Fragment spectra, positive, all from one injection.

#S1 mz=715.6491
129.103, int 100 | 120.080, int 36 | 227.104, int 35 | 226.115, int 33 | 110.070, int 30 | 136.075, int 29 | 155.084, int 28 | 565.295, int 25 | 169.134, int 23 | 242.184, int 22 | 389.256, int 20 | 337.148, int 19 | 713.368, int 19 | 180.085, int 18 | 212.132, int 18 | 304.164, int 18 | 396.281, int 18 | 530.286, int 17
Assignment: Fragments with one fitting formula: 169.134 C9H17N2O+, 129.103 C6H13N2O+. Observed at 4.6 min.

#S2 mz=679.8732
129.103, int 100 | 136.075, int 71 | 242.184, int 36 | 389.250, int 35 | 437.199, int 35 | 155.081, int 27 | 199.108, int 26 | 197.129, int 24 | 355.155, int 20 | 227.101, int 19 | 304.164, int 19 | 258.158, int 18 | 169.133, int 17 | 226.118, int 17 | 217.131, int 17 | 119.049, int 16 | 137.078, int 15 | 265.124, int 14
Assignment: Fragments with one fitting formula: 129.103 C6H13N2O+. Observed at 4.6 min.

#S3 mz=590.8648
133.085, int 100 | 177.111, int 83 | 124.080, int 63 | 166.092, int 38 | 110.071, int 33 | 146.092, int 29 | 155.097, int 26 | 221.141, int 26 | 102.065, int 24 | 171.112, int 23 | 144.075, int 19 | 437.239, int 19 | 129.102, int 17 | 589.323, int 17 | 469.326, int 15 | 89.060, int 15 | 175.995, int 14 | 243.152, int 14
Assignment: Fragments with one fitting formula: 144.075 C5H10N3O2+, 89.060 C4H9O2+. Observed at 5.0 min.

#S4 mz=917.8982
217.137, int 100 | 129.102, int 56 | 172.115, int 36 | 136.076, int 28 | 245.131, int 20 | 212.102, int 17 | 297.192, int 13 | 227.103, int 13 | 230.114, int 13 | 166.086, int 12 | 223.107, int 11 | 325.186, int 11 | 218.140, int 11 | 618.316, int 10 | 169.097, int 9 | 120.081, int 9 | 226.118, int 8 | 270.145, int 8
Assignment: Fragments with one fitting formula: 120.081 C8H10N+. Observed at 5.3 min.

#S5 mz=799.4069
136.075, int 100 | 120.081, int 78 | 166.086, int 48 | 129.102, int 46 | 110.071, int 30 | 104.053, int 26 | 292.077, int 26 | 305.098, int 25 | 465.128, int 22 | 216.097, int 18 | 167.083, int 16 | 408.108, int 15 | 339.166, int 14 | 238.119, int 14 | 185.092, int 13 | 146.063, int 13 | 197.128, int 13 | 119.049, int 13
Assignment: Fragments with one fitting formula: 120.081 C8H10N+. Often a marker: 120.081 (phenylalanine immonium); isomers are possible. Observed at 5.4 min.

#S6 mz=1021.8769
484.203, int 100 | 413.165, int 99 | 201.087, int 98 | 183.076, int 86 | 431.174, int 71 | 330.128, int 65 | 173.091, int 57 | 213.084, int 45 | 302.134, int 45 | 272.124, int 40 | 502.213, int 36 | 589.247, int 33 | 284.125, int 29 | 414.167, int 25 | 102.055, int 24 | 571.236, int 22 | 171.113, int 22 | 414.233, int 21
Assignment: Fragments with one fitting formula: 102.055 C4H8NO2+. Observed at 5.9 min.

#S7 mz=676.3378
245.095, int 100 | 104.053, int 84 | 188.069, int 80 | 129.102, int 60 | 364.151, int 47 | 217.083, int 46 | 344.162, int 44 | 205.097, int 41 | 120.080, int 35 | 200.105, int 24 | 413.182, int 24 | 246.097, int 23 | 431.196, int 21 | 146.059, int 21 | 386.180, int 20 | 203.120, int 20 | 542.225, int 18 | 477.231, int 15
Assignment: Fragments with one fitting formula: 120.080 C8H10N+. Often a marker: 120.080 (phenylalanine immonium); isomers are possible. Observed at 6.4 min.

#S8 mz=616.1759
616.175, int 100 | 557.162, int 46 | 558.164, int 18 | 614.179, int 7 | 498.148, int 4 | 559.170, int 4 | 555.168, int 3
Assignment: Tentative formulas, best first: C28H30N3O13+, score 0.23. Observed at 7.3 min.

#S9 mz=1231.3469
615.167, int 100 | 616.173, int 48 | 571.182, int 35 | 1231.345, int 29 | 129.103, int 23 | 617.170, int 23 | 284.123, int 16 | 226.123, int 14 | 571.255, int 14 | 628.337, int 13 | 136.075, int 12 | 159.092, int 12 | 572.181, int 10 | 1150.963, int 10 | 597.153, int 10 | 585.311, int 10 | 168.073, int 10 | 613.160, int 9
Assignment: Fragments with one fitting formula: 129.103 C6H13N2O+. Observed at 7.3 min.

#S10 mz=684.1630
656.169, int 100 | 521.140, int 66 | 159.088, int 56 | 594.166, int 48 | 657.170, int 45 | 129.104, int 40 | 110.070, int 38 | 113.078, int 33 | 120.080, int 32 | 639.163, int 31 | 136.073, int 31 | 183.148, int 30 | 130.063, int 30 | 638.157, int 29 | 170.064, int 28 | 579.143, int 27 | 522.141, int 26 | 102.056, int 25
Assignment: Neutral losses: CO to 656.169, CH2O2 to 638.157. Fragments with one fitting formula: 120.080 C8H10N+, 102.056 C4H8NO2+. Often a marker: 120.080 (phenylalanine immonium); isomers are possible. Observed at 7.3 min.

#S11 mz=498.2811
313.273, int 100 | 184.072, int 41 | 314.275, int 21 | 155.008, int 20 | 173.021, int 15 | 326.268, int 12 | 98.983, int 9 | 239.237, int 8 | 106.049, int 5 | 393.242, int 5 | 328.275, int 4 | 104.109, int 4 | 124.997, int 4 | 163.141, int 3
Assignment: Likely the lipid LPS 16:0 (C22H44NO9P, [M+H]+). Observed at 8.6 min.
Assigned peaks: 98.983 = H4O4P+ | 106.049 = C3H8NO3+ | 184.072 = C5H15NO4P+ | 239.237 = C16H31O+ | 313.273 = C19H37O3+ (loss of C3H8NO6P) | 326.268 = C19H36NO3+ (loss of C3H9O6P) | 393.242 = C19H38O6P+ (loss of C3H7NO3)

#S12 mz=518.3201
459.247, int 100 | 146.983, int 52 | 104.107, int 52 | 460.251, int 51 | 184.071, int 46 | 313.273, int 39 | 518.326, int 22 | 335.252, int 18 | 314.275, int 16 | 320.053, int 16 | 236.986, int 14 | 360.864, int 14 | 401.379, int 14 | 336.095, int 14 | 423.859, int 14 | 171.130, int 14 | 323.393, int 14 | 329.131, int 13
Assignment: Likely the lipid LPC 16:0 (C24H50NO7P, [M+Na]+). Observed at 8.7 min.
Assigned peaks: 104.107 = C5H14NO+ | 313.273 = C19H37O3+ | 459.247 = C21H41NaO7P+ (loss of C3H9N) | 518.326 = C24H50NNaO7P+ precursor

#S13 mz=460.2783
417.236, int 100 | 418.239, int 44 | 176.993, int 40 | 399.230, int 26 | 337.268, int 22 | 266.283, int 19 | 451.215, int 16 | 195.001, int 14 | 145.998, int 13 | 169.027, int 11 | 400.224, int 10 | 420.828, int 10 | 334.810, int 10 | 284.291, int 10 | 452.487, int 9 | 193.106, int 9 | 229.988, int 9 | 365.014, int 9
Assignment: Likely the lipid LPE O-16:1 (C21H44NO6P, [M+Na]+). Observed at 8.9 min.
Assigned peaks: 145.998 = C2H6NNaO3P+ | 195.001 = C3H9NaO6P+ | 266.283 = C18H36N+ (loss of C3H8NaO6P) | 337.268 = C19H38NaO3+ (loss of C2H6NO3P) | 400.224 = C18H36NNaO5P+ (loss of C3H8O) | 417.236 = C19H39NaO6P+ (loss of C2H5N)

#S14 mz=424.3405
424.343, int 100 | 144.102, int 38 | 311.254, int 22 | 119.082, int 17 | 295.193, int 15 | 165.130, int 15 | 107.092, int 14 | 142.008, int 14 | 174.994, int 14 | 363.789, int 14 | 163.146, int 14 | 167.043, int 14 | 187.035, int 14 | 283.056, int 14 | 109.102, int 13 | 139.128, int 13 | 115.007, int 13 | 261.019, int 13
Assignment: The ion is C25H46NO4+. A better scan would help confirm this. Some main peaks are unassigned, so the spectrum may be mixed. Observed at 9.0 min.

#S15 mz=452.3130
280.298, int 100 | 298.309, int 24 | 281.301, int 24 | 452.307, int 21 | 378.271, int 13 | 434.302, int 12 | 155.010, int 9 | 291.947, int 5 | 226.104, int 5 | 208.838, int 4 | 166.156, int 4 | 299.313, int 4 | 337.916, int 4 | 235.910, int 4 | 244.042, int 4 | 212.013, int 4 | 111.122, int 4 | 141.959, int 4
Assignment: Ion formula probably C22H47NO6P+. Observed at 9.2 min.
Assigned peaks: 155.010 = C3H8O5P+ | 280.298 = C19H38N+ (loss of C3H9O6P) | 298.309 = C19H40NO+ (loss of C3H7O5P) | 434.302 = C22H45NO5P+ (loss of H2O) | 452.307 = C22H47NO6P+ precursor

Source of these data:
Organism: Homo sapiens
Acquired on: maXis
Study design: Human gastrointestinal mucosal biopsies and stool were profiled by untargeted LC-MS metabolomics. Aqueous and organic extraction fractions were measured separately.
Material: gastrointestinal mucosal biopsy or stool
Method: aqueous extract, maXis
Dataset: Human dataset
Tags: Human, Gastrointestinal tract
